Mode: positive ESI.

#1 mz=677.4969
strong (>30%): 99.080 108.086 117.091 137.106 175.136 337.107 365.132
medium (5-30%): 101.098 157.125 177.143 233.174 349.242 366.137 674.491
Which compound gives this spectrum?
Formula: undetermined. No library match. Elutes at 473 s.

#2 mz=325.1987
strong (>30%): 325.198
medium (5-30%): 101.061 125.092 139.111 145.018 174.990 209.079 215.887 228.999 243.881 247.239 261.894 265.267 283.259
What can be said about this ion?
Formula: undetermined. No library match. Elutes at 445 s.

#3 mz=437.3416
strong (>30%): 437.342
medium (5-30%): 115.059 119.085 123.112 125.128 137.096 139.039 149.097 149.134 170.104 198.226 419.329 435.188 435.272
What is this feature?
Ion formula probably C30H45O2+. Elutes at 466 s.

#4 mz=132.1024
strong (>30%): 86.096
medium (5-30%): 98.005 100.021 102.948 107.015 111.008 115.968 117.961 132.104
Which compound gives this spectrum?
Neutral losses: CH2O2 to 86.096. [M+H]+ of C6H13NO2; a weak lead is Leucine, CC(C)CC(N)C(=O)O or something close to it. Class: Carboxylic acids and derivatives. Elutes at 445 s.
Possible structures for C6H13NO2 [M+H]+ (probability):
Leucine, CC(C)CC(N)C(=O)O (0.50)
Isoleucine, CCC(C)C(N)C(=O)O (0.07)
none of these (0.43)

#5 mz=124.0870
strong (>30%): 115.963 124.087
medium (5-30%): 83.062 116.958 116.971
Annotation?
Ion formula C6H10N3+; adduct and structure open. This scan alone may not settle the call. Elutes at 470 s.

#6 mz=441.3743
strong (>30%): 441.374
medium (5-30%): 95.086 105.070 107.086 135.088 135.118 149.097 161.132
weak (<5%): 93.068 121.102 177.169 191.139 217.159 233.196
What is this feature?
Likely formula C30H48O2 ([M+H]+, ion C30H49O2+). Elutes at 469 s.

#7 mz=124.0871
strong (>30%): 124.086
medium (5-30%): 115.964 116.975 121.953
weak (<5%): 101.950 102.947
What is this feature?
Likely formula C6H9N3 ([M+H]+, ion C6H10N3+). Elutes at 456 s.

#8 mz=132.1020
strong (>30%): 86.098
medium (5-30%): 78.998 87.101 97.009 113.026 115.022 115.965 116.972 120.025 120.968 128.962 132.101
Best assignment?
Neutral losses: CH2O2 to 86.098. Likely formula C6H13NO2 ([M+H]+, ion C6H14NO2+). Class: Carboxylic acids and derivatives. This scan alone may not settle the call. Elutes at 447 s.
Possible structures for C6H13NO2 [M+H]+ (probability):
Leucine, CC(C)CC(N)C(=O)O (0.48)
Isoleucine, CCC(C)C(N)C(=O)O (0.06)
none of these (0.46)

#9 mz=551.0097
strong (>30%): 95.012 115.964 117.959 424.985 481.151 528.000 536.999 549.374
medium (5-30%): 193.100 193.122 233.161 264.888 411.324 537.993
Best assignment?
Low-mass fragments fit 95.012 C5H3O2+. Formula: undetermined. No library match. Elutes at 455 s.

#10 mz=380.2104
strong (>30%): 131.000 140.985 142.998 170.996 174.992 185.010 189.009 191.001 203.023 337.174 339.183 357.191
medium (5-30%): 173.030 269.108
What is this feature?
Reads as metal adduct ion. Elutes at 443 s.

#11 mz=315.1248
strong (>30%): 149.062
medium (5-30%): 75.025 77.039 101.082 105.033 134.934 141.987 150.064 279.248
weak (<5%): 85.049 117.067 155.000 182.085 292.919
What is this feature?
Ion formula C18H19O5+; adduct and structure open. This scan alone may not settle the call. Some main peaks are unassigned, so the spectrum may be mixed. Elutes at 458 s.

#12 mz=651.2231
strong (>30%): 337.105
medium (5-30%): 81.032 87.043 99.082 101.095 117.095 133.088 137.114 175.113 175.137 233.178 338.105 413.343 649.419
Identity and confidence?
Ion formula probably C36H36NaO10+. This scan alone may not settle the call. Elutes at 467 s.

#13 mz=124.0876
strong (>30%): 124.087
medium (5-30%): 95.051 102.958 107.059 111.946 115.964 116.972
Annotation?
Likely formula C6H9N3 ([M+H]+, ion C6H10N3+). Elutes at 457 s.

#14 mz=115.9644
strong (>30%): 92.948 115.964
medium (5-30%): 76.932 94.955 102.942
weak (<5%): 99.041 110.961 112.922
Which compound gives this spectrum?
Reads as inorganic or metal-containing ion. Elutes at 469 s.

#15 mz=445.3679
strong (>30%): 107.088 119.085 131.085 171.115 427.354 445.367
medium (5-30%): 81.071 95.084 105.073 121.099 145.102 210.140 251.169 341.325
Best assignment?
Ion formula probably C29H49O3+. Elutes at 450 s.

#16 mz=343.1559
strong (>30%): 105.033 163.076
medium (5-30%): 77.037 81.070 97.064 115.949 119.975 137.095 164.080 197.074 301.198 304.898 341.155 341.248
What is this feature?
Likely Di(propylene glycol) dibenzoate, CC(COCC(C)OC(=O)c1ccccc1)OC(=O)c1ccccc1 (C20H22O5, [M+H]+). This scan alone may not settle the call. Elutes at 468 s.
Possible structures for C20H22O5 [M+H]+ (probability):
Di(propylene glycol) dibenzoate, CC(COCC(C)OC(=O)c1ccccc1)OC(=O)c1ccccc1 (0.72)
2-(2-benzoyloxypropoxy)propyl benzoate, CC(COC(=O)c1ccccc1)OCC(C)OC(=O)c1ccccc1 (0.06)
3-(3-benzoyloxypropoxy)propyl benzoate, O=C(OCCCOCCCOC(=O)c1ccccc1)c1ccccc1 (0.05)
none of these (0.17)

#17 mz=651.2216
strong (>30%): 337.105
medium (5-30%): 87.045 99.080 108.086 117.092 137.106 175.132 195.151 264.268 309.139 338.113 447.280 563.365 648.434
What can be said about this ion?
Ion formula probably C36H36NaO10+. Elutes at 464 s.

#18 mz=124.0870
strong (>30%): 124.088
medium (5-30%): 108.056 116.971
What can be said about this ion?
Ion formula probably C6H10N3+. This scan alone may not settle the call. Elutes at 455 s.

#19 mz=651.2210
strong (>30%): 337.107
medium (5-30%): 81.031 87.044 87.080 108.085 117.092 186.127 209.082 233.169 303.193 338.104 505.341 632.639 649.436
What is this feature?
Ion formula probably C36H36NaO10+. Elutes at 470 s.

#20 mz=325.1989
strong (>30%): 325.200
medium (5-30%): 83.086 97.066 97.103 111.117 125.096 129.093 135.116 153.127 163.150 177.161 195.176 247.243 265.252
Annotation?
Low-mass fragments fit 111.117 C8H15+, 83.086 C6H11+. Formula: undetermined. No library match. Elutes at 442 s.

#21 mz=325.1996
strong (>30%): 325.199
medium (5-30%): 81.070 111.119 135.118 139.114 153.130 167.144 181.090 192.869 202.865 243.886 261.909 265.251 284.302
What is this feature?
Low-mass fragments fit 81.070 C6H9+. Formula: undetermined. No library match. Elutes at 444 s.

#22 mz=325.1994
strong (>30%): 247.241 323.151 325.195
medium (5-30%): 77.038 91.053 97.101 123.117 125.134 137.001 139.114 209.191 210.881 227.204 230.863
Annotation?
Low-mass fragments fit 123.117 C9H15+, 77.038 C6H5+. Formula: undetermined. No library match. Elutes at 444 s.

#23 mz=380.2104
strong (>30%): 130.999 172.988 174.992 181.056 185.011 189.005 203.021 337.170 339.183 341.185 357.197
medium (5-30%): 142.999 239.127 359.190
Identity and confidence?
Formula: undetermined. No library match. Elutes at 442 s.

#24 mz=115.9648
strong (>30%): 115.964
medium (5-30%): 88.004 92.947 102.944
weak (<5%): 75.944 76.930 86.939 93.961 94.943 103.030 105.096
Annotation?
Reads as inorganic or metal-containing ion. Elutes at 470 s.

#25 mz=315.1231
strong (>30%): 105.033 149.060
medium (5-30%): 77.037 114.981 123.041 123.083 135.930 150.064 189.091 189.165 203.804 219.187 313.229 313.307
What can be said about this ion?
[M+H]+ of C18H18O5; best candidate, uncertain: Diethylene glycol dibenzoate, O=C(OCCOCCOC(=O)c1ccccc1)c1ccccc1. Elutes at 456 s.

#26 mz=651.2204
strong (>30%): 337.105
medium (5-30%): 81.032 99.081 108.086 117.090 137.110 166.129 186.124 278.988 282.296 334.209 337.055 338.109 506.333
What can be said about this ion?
Ion formula probably C36H36NaO10+. This scan alone may not settle the call. Elutes at 465 s.

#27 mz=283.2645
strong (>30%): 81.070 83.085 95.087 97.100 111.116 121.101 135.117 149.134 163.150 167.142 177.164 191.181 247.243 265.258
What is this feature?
Neutral losses: 2 H2O to 247.243. Ion formula C18H35O2+; adduct and structure open. May be an in-source fragment. Elutes at 443 s.

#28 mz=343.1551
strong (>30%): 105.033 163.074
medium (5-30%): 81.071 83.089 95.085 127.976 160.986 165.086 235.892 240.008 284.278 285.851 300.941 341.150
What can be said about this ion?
Ion formula C20H23O5+; adduct and structure open. Some main peaks are unassigned, so the spectrum may be mixed. Elutes at 471 s.

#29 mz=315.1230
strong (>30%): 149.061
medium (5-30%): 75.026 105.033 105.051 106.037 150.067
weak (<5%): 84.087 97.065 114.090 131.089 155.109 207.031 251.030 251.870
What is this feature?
[M+H]+ of C18H18O5; a weak lead is Diethylene glycol dibenzoate, O=C(OCCOCCOC(=O)c1ccccc1)c1ccccc1 or something close to it. This scan alone may not settle the call. Elutes at 449 s.
Possible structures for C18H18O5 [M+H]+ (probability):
Diethylene glycol dibenzoate, O=C(OCCOCCOC(=O)c1ccccc1)c1ccccc1 (0.39)
none of these (0.61)

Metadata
Organism or sample type: Homo sapiens
MS platform: maXis
Study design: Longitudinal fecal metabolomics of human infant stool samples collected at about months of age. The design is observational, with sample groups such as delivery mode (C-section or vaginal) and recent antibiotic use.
Material: stool
Clinical group: born by C-section
Treatment: antibiotic use within <6 months
Extract: 90% EtOH
Dataset: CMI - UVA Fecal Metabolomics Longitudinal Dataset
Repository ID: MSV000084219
